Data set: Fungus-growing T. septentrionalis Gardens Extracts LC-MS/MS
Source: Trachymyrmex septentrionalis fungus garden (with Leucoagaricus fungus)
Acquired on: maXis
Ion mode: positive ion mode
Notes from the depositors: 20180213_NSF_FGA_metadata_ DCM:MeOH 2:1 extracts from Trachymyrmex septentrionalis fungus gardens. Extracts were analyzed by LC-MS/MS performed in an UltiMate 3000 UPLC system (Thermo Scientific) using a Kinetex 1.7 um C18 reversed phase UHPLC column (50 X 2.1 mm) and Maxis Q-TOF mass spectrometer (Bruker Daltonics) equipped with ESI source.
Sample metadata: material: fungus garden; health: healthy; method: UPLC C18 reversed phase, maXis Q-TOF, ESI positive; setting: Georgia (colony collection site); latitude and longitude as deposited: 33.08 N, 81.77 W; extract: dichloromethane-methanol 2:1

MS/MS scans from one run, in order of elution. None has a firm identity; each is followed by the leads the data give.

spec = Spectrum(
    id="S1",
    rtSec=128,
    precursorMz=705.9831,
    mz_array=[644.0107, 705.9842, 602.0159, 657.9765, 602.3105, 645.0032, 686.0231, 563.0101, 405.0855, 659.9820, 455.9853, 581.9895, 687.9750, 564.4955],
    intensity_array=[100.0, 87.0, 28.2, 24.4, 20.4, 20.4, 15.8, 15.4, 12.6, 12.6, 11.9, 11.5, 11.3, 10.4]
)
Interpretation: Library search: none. No confident formula. Mass differences fit H2O to 687.9750, CH2O2 to 659.9820.

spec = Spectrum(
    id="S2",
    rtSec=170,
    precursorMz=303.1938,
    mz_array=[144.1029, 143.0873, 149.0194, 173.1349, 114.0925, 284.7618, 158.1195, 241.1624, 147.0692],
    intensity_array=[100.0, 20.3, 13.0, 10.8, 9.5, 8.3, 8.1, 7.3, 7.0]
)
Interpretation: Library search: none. No confident formula. Fragments with one fitting formula: 144.1029 C7H14NO2+, 114.0925 C6H12NO+.

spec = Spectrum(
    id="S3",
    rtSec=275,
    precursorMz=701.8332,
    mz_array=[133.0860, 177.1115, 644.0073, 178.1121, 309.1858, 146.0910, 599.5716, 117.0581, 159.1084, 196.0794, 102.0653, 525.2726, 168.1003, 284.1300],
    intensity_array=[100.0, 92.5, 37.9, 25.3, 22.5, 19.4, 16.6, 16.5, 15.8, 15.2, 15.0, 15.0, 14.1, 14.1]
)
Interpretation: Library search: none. No confident formula. Fragments with one fitting formula: 102.0653 C3H8N3O+.

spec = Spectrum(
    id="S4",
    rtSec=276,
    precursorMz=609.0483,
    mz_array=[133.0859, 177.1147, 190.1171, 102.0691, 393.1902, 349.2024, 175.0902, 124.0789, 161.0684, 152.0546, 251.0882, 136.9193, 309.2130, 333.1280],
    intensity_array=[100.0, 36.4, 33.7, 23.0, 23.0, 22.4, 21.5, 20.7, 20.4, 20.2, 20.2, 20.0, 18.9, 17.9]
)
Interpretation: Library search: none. No confident formula.

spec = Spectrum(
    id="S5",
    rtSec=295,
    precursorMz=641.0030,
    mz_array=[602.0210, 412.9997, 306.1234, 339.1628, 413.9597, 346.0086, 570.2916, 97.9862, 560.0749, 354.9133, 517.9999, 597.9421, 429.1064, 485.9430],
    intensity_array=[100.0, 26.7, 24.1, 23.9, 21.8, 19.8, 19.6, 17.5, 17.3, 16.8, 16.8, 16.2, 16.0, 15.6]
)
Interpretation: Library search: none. No confident formula.

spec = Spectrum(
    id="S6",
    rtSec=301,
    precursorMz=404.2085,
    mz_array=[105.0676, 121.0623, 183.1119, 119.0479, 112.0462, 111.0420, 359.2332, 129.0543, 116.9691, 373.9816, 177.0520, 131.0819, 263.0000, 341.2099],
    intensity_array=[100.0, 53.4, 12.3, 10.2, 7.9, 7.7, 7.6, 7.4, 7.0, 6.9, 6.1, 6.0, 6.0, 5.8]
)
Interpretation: Ion formula probably C23H26N5O2+. Some main peaks are unassigned, so the spectrum may be mixed.

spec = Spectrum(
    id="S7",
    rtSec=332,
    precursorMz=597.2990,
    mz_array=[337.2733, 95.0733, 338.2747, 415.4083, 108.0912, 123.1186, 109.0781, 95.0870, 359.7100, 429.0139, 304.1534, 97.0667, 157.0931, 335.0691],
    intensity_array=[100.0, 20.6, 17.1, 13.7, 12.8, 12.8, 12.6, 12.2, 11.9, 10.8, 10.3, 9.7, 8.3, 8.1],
    ion=["C21H37O3+", "", "", "", "", "", "", "", "", "", "", "", "", ""]
)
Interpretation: Tentatively the lipid LPI 18:2 (C27H49O12P, [M+H]+). This scan alone may not settle the call.

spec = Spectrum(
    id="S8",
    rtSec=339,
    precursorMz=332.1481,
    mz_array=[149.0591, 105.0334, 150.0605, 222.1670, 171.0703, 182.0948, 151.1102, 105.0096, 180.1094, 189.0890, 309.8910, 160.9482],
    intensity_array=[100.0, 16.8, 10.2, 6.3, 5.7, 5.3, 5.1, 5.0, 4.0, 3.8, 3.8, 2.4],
    ion=["C9H9O2+", "C7H5O+", "", "", "", "", "", "", "", "", "", ""]
)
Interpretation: Ion formula probably C18H22NO5+. Another ion of the same compound would help confirm this.

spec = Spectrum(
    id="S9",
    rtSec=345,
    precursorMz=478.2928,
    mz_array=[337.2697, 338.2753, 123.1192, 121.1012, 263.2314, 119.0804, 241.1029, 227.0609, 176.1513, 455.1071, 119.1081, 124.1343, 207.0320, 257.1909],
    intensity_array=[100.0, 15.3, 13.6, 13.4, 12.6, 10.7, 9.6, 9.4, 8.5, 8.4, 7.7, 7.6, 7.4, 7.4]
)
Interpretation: Composition C23H45NO7P+; not identified further.

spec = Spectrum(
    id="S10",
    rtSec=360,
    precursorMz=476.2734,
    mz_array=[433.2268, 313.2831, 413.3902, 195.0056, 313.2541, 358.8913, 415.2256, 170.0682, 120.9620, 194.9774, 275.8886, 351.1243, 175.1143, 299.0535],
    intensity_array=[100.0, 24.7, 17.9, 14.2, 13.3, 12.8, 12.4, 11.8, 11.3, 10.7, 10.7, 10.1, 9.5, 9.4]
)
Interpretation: Composition C21H44NNaO7P+; not identified further. Some main peaks are unassigned, so the spectrum may be mixed.

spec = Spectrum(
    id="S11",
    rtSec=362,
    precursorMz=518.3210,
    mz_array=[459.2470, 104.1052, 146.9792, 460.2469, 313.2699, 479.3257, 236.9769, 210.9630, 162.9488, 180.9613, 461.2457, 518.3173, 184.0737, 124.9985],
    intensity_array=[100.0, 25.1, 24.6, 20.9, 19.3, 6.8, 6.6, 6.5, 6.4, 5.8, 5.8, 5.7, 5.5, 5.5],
    ion=["C21H41NaO7P+ (loss of C3H9N)", "", "", "C20H40NNaO7P+ (loss of C4H10)", "", "", "", "", "", "", "", "C24H50NNaO7P+ precursor", "", ""]
)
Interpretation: Likely the lipid LPC 16:0 (C24H50NO7P, [M+Na]+). This scan alone may not settle the call.

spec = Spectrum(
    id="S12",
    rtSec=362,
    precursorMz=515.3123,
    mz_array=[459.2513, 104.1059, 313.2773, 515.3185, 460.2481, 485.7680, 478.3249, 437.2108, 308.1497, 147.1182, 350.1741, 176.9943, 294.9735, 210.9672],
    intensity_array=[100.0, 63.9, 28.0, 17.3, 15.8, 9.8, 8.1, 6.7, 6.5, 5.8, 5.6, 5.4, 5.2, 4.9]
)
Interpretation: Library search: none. No confident formula. Mass differences fit C4H8 to 459.2513. Fragments with one fitting formula: 147.1182 C11H15+, 104.1059 C5H14NO+.

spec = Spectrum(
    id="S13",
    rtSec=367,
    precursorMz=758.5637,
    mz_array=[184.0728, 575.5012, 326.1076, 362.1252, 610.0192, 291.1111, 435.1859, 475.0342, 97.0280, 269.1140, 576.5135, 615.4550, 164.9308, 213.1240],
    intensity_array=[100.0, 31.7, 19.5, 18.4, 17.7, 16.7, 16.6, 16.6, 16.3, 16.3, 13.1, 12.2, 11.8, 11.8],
    ion=["C5H15NO4P+", "C37H67O4+", "", "", "", "C15H17NO5+•", "", "", "C5H5O2+", "C10H22O6P+", "", "", "", "C8H22O4P+"]
)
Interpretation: C42H81NO8P+; most likely C42H80NO8P as [M+H]+. No structure assigned. This scan alone may not settle the call.

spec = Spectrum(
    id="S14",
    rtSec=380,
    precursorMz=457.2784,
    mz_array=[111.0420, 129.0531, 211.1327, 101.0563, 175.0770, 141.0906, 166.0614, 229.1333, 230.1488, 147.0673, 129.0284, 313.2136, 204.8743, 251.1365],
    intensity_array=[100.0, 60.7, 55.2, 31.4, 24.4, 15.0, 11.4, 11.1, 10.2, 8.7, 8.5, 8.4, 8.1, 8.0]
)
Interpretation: Composition C24H41O8+; not identified further. Another ion of the same compound would help confirm this.

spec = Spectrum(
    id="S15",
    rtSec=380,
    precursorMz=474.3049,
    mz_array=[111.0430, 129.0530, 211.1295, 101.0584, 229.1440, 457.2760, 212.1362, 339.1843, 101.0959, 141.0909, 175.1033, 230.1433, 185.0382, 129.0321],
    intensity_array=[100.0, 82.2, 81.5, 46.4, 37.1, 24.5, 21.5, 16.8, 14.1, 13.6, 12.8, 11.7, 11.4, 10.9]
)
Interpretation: Composition C24H44NO8+; not identified further. This scan alone may not settle the call.
